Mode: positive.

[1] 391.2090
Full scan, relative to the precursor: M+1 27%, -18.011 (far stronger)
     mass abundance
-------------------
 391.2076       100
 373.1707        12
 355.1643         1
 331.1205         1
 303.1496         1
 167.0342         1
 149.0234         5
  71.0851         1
C20H32NaO6+; most likely C20H32O6 as [M+Na]+. No structure assigned. Retention 632 s. Energy setting: 32.

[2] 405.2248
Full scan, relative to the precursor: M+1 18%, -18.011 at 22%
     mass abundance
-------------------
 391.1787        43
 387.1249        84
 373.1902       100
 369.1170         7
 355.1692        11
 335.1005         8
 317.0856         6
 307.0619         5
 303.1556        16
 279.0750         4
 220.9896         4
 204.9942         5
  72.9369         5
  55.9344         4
The ion is C21H34NaO6+. This scan alone may not settle the call. Much of the strong signal is not assigned to this ion. Retention 632 s. Energy setting: 32.

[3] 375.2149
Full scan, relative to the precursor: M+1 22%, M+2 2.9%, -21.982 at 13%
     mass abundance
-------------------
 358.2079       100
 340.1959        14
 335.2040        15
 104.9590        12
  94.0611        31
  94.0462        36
Tentative composition C20H32NaO5+. This scan alone may not settle the call. Retention 632 s. Energy setting: 32.

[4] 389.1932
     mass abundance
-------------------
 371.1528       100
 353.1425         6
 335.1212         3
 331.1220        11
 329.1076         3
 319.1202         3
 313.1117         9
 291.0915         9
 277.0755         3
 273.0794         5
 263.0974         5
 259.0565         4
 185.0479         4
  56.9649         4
Tentative composition C20H30NaO6+. This ion alone may not settle the call. The spectrum may be mixed. Retention 632 s. Energy setting: 32.

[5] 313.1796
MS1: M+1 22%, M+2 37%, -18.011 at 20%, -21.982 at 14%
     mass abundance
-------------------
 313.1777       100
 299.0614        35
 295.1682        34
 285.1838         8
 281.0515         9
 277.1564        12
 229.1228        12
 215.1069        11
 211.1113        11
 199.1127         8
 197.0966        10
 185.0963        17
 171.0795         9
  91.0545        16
Losses from the precursor: H2O to 295.1682, CO to 285.1838. Small ions: 91.0545 C7H7+. Possible markers: 91.0545 (benzyl or tropylium). Retention 633 s. Energy setting: 32.

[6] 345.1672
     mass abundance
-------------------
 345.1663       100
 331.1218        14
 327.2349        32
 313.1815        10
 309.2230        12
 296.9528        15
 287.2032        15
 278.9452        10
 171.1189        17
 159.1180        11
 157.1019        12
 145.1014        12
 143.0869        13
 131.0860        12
Small ions: 157.1019 C12H13+, 145.1014 C11H13+, 131.0860 C10H11+. The spectrum may be mixed. Retention 633 s. Energy setting: 32.

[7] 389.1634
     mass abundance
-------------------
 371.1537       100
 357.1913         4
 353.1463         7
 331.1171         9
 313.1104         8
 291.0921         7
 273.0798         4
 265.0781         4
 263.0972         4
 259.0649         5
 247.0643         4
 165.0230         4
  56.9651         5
Likely metal adduct ion. (p = 0.52) The spectrum may be mixed. Retention 634 s. Energy setting: 32.

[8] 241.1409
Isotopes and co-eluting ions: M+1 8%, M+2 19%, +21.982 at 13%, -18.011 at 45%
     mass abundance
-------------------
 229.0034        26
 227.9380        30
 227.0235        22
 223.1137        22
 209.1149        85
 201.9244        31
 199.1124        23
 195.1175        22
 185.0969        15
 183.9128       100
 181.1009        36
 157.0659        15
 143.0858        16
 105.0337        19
Losses from the precursor: CH4O to 209.1149. Retention 634 s. Energy setting: 32.

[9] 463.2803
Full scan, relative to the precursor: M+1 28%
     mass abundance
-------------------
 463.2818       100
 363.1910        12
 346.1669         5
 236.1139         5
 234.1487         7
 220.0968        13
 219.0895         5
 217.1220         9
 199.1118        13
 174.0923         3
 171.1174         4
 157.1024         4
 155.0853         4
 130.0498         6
Small ions: 171.1174 C13H15+, 155.0853 C12H11+, 130.0498 C5H8NO3+. Formula candidates: C25H39N2O6+ (81% of fragment height). Retention 634 s. Energy setting: 32.

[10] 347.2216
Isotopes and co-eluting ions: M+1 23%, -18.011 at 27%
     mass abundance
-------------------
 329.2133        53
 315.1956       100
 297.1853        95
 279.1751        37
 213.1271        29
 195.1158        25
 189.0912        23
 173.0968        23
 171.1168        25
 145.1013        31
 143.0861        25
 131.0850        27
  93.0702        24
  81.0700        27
Losses from the precursor: CH4O to 315.1956. Small ions: 171.1168 C13H15+, 145.1013 C11H13+, 143.0861 C11H11+, 131.0850 C10H11+, 93.0702 C7H9+, 81.0700 C6H9+. Retention 635 s. Energy setting: 32.

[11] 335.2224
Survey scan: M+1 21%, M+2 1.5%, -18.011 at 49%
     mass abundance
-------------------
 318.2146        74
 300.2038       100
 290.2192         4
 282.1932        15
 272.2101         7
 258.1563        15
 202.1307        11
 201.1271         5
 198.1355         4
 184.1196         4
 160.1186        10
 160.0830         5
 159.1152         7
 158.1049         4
Tentative composition C20H31O4+. This spectrum alone may not be enough to confirm it. Much of the strong signal is not assigned to this ion. Retention 635 s. Energy setting: 32.

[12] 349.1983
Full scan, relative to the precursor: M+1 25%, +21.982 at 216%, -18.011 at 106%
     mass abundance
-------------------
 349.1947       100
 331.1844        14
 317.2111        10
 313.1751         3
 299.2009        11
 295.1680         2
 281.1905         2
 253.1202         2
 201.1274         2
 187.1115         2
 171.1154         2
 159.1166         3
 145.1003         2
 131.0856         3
Losses from the precursor: 3 H2O to 295.1680. Small ions: 159.1166 C12H15+, 131.0856 C10H11+. Retention 636 s. Energy setting: 32.

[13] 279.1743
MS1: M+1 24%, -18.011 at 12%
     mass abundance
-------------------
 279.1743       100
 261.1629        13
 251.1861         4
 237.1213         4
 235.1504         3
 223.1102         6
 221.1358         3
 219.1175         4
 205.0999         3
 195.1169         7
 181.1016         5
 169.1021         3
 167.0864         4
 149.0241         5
The ion is C20H23O+. (p = 0.97). Retention 636 s. Energy setting: 32.
Peak formulas, by exact mass: 279.1743: C20H23O+ (precursor); 219.1175: C17H15+; 195.1169: C15H15+; 181.1016: C14H13+; 169.1021: C13H13+; 167.0864: C13H11+

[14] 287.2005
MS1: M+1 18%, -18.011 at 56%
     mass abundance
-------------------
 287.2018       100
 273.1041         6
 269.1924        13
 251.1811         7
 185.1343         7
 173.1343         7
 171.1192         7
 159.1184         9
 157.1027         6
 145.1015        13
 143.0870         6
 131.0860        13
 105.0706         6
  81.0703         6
Tentative composition C19H27O2+. This scan alone may not settle the call. Retention 636 s. Energy setting: 32.

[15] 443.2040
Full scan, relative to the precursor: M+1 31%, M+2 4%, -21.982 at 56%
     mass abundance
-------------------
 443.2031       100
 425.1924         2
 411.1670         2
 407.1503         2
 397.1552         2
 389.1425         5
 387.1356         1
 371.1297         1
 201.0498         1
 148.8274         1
The ion is C23H32NaO7+. This ion alone may not settle the call. Retention 637 s. Energy setting: 32.

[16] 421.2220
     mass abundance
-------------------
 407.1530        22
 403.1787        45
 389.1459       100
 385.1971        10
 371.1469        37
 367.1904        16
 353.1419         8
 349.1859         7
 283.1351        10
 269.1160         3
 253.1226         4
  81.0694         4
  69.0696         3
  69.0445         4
The ion is C23H33O7+. This scan alone may not settle the call. Much of the strong signal is not assigned to this ion. The spectrum may be mixed. Retention 637 s. Energy setting: 32.

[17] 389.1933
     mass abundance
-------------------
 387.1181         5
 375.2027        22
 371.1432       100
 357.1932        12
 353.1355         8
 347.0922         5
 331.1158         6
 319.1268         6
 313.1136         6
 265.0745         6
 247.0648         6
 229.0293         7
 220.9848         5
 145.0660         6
Tentative composition C20H30NaO6+. This ion alone may not settle the call. The spectrum may be mixed. Retention 637 s. Energy setting: 32.

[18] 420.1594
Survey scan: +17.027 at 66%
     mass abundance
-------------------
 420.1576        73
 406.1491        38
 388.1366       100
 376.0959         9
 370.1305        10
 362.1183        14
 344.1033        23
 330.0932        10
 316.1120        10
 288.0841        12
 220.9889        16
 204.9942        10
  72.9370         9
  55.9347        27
Reads as iron adduct ion (FeC18H35NO4Cl+). This scan alone may not settle the call. (p = 0.78). Retention 637 s. Energy setting: 32.

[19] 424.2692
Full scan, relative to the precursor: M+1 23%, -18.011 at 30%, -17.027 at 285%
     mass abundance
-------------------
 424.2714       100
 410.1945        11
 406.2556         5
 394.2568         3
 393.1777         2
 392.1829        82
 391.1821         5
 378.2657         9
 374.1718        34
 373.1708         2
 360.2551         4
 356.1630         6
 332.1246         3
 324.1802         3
The ion is C23H38NO6+. This scan alone may not settle the call. Much of the strong signal is not assigned to this ion. Retention 637 s. Energy setting: 32.

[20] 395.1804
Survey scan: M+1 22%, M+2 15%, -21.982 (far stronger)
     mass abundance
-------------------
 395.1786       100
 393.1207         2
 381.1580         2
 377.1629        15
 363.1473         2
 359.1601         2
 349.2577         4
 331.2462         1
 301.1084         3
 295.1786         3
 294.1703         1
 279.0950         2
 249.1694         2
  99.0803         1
Losses from the precursor: 2 H2O to 359.1601. Small ions: 99.0803 C6H11O+. Retention 637 s. Energy setting: 32.

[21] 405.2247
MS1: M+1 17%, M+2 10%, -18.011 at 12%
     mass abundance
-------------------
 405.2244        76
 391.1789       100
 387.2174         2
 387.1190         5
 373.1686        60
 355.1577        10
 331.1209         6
Tentative composition C21H34NaO6+. This scan alone may not settle the call. Much of the strong signal is not assigned to this ion. Retention 638 s. Energy setting: 32.

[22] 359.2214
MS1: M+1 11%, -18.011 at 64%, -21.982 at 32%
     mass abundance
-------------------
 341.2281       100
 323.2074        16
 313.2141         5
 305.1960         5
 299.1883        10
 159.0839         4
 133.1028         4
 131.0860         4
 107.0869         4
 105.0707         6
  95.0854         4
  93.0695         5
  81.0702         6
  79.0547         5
The ion is C22H31O4+. This scan alone may not settle the call. Retention 638 s. Energy setting: 32.

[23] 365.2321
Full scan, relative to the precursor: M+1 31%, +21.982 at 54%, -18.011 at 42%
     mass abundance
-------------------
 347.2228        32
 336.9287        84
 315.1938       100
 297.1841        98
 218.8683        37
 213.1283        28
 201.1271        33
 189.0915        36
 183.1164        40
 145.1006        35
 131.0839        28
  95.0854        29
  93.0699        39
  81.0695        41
The ion is C21H33O5+. (p = 0.92). Retention 638 s. Energy setting: 32.
Candidates for C21H32O5 [M+H]+, with the chance of each: C=C1C2CCC3C(C4CC5C(C)(C)CCC(O)C53C(OC)O4)(C1O)C2O: 0.13; COC(=O)CC1C(=O)CCC2(C)C1CCC13CC(CCC12)C(O)(CO)C3: 0.07; Florxenilide C, COC12CCC(O)C(C)(CCC3C(=CC=CC(C)(C)O)COC(=O)C31)C2: 0.06; COC1C=C(CCC2(C)C(C)C(O)C(O)C3(C)C(C)=CCCC23)C(=O)O1: 0.05; something else: 0.69
Peak formulas, by exact mass: 347.2228: C21H31O4+; 297.1841: C20H25O2+; 201.1271: C14H17O+; 189.0915: C12H13O2+; 183.1164: C14H15+; 145.1006: C11H13+; 95.0854: C7H11+; 93.0699: C7H9+; 81.0695: C6H9+

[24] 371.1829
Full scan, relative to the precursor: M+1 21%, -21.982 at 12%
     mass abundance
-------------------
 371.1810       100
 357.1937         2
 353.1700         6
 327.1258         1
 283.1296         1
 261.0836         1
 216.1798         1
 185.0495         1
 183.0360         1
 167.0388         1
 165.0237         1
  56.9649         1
Tentative composition C20H28NaO5+. This scan alone may not settle the call. Retention 639 s. Energy setting: 32.

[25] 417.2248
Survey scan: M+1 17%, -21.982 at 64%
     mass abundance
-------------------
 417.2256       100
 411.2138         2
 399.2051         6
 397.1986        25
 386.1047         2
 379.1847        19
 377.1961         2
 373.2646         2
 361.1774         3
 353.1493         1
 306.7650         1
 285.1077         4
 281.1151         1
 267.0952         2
C22H34NaO6+; most likely C22H34O6 as [M+Na]+. No structure assigned. Retention 640 s. Energy setting: 32.

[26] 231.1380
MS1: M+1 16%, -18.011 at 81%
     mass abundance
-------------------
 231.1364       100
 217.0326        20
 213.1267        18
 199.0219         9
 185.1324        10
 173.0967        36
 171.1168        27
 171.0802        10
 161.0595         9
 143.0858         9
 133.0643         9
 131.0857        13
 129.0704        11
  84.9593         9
Losses from the precursor: H2O to 213.1267, CH2O2 to 185.1324, C2H4O2 to 171.1168. Small ions: 171.1168 C13H15+, 143.0858 C11H11+, 131.0857 C10H11+, 129.0704 C10H9+. Retention 640 s. Energy setting: 32.

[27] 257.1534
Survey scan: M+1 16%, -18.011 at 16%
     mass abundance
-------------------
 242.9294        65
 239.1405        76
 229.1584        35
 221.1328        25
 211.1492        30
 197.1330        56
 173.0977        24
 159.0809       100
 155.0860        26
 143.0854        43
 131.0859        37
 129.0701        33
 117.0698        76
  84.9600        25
Losses from the precursor: CO to 229.1584, 2 H2O to 221.1328, CH2O2 to 211.1492, C2H4O2 to 197.1330. Small ions: 155.0860 C12H11+, 143.0854 C11H11+, 131.0859 C10H11+, 129.0701 C10H9+, 117.0698 C9H9+. Retention 641 s. Energy setting: 32.

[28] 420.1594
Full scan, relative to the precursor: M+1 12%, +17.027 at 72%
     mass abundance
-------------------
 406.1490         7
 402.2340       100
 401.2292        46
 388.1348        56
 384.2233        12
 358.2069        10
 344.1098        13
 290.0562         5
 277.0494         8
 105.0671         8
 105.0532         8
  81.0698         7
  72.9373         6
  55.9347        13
Reads as iron adduct ion (FeC18H35NO4Cl+). This scan alone may not settle the call. (p = 0.78). Retention 641 s. Energy setting: 32.

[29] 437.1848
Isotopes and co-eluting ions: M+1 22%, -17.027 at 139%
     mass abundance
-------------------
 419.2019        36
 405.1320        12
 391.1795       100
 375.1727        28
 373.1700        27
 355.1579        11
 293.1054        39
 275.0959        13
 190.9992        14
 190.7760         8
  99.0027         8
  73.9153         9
Losses from the precursor: CH2O2 to 391.1795, CH2O2 + H2O to 373.1700. Retention 642 s. Energy setting: 32.

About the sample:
Organism: Homo sapiens
MS platform: Thermo Q Exactive HF-X Orbitrap
This injection: birth outcome: Not-live birth; material: seminal plasma; clinical group: normal semen quality; seminal quality: NSQ; chromatography: Reversed phase; Acquity UPLC HSS T3 C18 (100 x 2.1mm, 1.8um)
Title: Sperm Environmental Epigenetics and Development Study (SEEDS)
